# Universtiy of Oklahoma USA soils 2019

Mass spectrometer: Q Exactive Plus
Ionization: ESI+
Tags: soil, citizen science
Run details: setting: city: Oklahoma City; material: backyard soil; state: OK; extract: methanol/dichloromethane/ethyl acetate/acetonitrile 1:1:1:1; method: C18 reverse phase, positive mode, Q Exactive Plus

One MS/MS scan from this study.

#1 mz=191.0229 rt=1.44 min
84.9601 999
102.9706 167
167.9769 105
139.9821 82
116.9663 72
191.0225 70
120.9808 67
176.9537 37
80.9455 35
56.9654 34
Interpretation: Likely inorganic or metal-containing ion.
